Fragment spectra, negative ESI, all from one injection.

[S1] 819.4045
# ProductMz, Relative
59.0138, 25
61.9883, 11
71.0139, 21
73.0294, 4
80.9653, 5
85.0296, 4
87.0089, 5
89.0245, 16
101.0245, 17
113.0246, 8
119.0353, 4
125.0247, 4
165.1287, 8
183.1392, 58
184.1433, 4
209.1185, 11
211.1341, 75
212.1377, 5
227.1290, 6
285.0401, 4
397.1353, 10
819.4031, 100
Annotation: By mass alone: 165.1287 C11H17O-, 113.0246 C5H5O3-, 101.0245 C4H5O3-, 89.0245 C3H5O3-, 87.0089 C3H3O3-, 85.0296 C4H5O2-, 71.0139 C3H3O2-, 59.0138 C2H3O2-. Possible markers: 89.0245 (lactate). Energy setting: 27.5.

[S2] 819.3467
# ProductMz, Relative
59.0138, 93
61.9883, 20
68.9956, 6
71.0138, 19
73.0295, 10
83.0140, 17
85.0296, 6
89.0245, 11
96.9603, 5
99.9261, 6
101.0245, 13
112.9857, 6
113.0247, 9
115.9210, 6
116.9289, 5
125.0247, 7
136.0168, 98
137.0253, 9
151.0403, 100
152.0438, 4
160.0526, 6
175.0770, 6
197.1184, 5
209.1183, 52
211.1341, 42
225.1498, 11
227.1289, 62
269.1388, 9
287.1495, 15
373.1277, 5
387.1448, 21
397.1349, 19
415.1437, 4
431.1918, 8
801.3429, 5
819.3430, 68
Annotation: By mass alone: 125.0247 C6H5O3-, 113.0247 C5H5O3-, 101.0245 C4H5O3-, 89.0245 C3H5O3-, 83.0140 C4H3O2-, 73.0295 C3H5O2-, 71.0138 C3H3O2-, 59.0138 C2H3O2-. Energy setting: 27.5.

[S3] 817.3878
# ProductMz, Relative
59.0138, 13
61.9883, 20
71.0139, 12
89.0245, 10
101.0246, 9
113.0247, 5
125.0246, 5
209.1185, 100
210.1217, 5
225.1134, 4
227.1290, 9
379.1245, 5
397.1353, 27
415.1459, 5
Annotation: By mass alone: 101.0246 C4H5O3-, 89.0245 C3H5O3-, 71.0139 C3H3O2-, 59.0138 C2H3O2-. Energy setting: 27.5.

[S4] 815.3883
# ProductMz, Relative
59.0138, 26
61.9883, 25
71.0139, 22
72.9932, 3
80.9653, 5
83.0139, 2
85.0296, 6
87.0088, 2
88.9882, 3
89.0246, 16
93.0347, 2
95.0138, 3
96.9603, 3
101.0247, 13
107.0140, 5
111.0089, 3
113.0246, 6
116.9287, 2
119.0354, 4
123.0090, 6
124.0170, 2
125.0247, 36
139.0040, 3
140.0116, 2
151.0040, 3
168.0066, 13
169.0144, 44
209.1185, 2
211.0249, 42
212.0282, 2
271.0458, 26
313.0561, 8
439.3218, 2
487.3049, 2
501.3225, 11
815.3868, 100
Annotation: By mass alone: 125.0247 C6H5O3-, 119.0354 C4H7O4-, 113.0246 C5H5O3-, 101.0247 C4H5O3-, 89.0246 C3H5O3-, 85.0296 C4H5O2-, 71.0139 C3H3O2-, 59.0138 C2H3O2-. Possible markers: 89.0246 (lactate). Energy setting: 27.5.

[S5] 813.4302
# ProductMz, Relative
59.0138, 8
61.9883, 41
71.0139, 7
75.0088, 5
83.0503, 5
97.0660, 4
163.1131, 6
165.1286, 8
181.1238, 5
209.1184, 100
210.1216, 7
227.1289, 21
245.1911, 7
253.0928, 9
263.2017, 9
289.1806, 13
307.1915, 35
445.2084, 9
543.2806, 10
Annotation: By mass alone: 165.1286 C11H17O-, 163.1131 C11H15O-, 83.0503 C5H7O-, 75.0088 C2H3O3-, 71.0139 C3H3O2-, 59.0138 C2H3O2-. Energy setting: 27.5.

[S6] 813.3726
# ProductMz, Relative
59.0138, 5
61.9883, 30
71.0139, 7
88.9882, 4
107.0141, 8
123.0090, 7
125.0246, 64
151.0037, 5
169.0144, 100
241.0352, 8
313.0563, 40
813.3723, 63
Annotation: By mass alone: 125.0246 C6H5O3-, 71.0139 C3H3O2-. Energy setting: 27.5.

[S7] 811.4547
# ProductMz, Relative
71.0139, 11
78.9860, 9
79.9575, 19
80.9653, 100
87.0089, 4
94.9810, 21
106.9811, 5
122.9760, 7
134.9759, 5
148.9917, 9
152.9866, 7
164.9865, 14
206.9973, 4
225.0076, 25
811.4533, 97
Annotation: Assigned ions: 225.0076 C6H9O7S-, 80.9653 HO3S-. Best ion formula, uncertain: C39H71O15S-. Energy setting: 27.5.

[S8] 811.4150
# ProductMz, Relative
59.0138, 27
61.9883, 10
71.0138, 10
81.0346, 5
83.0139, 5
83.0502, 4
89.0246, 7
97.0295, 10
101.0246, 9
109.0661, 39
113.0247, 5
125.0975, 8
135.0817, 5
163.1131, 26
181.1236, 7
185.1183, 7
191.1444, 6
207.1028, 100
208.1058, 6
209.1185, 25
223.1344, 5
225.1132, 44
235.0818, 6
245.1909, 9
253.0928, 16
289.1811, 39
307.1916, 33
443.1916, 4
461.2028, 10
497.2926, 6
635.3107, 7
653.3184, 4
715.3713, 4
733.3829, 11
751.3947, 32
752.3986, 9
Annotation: Best ion formula, uncertain: C41H63O16-. Energy setting: 27.5.

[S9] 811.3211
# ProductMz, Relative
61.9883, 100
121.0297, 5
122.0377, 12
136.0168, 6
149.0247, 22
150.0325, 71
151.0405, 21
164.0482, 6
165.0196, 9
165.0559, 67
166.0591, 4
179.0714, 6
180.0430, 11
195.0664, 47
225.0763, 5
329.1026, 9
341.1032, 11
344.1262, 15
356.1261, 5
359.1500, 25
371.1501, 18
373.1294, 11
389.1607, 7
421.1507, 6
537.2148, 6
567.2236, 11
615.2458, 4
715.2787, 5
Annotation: Peaks explained: 359.1500 C20H23O6-, 195.0664 C10H11O4-, 165.0559 C9H9O3-, 149.0247 C8H5O3-. Ion formula C42H51O16-; adduct and structure open. Energy setting: 27.5.

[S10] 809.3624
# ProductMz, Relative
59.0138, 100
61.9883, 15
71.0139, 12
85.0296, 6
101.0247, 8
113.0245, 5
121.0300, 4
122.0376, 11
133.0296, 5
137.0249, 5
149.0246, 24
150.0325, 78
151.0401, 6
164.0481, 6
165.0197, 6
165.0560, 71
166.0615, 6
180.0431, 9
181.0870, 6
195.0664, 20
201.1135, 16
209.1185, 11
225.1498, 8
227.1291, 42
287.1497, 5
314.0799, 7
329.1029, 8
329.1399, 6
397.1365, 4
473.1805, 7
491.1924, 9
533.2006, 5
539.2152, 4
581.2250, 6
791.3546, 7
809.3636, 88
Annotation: By mass alone: 101.0247 C4H5O3-, 85.0296 C4H5O2-, 71.0139 C3H3O2-, 59.0138 C2H3O2-. Energy setting: 27.5.

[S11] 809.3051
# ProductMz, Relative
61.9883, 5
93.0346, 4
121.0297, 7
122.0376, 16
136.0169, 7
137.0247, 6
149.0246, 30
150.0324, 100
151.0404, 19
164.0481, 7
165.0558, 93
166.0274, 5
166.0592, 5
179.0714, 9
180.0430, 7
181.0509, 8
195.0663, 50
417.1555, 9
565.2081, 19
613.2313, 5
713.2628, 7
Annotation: [M-H]- of C42H50O16; a weak lead is COc1cc(C(O)C(CO)Oc2c(OC)cc(C3OCC4C(c5cc(OC)c(OC(CO)C(O)c6ccc(O)c(OC)c6)c(OC)c5)OCC34)cc2OC)ccc1O or something close to it. Energy setting: 27.5.
Structure candidates for C42H50O16 [M-H]-, most likely first: COc1cc(C(O)C(CO)Oc2c(OC)cc(C3OCC4C(c5cc(OC)c(OC(CO)C(O)c6ccc(O)c(OC)c6)c(OC)c5)OCC34)cc2OC)ccc1O (0.17); COc1cc(C(O)C(CO)Oc2ccc(C(O)C(CO)Oc3c(OC)cc(C4OCC5C(c6cc(OC)c(O)c(OC)c6)OCC45)cc3OC)cc2OC)ccc1O (0.08); COc1cc(C(O)C(CO)Oc2c(OC)cc(C3OCC4C(c5cc(OC)c(OC(CO)C(O)c6cccc(O)c6OC)c(OC)c5)OCC34)cc2OC)ccc1O (0.03); other (0.72)

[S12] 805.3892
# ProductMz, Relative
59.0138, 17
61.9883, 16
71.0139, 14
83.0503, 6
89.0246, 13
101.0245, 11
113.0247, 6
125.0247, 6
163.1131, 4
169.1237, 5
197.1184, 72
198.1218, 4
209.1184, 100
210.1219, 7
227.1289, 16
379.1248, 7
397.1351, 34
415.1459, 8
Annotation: By mass alone: 125.0247 C6H5O3-, 113.0247 C5H5O3-, 101.0245 C4H5O3-, 89.0246 C3H5O3-, 83.0503 C5H7O-, 71.0139 C3H3O2-, 59.0138 C2H3O2-. Energy setting: 27.5.

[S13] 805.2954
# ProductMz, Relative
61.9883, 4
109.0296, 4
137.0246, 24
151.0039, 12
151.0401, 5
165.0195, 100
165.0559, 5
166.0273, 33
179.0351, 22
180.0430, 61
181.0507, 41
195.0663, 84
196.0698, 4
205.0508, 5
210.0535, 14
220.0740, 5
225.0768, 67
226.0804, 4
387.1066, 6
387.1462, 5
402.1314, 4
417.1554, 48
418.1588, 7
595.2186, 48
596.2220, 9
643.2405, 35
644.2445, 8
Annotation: Assigned ions: 417.1554 C22H25O8-, 225.0768 C11H13O5-, 195.0663 C10H11O4-, 165.0195 C8H5O4-. [M-H]- of C39H50O18; a weak lead is COc1cc(C(O)C(CO)Oc2c(OC)cc(C3OCC4C(c5cc(OC)c(OC6OC(CO)C(O)C(O)C6O)c(OC)c5)OCC34)cc2OC)cc(OC)c1O or something close to it. Class: Lignan glycosides. Energy setting: 27.5.

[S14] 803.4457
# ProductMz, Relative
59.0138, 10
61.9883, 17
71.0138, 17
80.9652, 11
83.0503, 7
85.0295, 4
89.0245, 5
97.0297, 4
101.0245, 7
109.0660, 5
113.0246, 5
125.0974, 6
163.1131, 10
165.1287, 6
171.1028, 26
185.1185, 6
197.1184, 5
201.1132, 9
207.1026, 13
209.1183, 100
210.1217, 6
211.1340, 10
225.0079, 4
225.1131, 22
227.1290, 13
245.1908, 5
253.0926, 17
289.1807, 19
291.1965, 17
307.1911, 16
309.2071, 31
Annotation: Best ion formula, uncertain: C40H67O16-. Energy setting: 27.5.

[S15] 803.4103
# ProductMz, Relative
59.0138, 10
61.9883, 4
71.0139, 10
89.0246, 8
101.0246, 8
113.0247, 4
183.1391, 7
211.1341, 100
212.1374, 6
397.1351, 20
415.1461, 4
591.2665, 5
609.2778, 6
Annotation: Likely formula C39H64O17 ([M-H]-, ion C39H63O17-). Energy setting: 27.5.

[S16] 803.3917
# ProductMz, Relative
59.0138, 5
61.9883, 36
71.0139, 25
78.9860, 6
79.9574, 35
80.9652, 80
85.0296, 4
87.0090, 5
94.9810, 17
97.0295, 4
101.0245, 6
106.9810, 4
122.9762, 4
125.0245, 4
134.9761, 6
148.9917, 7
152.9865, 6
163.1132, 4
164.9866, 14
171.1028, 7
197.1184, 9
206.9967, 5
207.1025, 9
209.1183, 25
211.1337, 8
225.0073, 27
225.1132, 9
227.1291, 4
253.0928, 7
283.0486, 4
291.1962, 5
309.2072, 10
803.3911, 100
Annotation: By mass alone: 171.1028 C9H15O3-, 125.0245 C6H5O3-, 101.0245 C4H5O3-, 87.0090 C3H3O3-, 71.0139 C3H3O2-, 59.0138 C2H3O2-. Energy setting: 27.5.

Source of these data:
Source given for the study: Quercus aliena var. acutiserrata
Acquired on: Q Exactive
Study: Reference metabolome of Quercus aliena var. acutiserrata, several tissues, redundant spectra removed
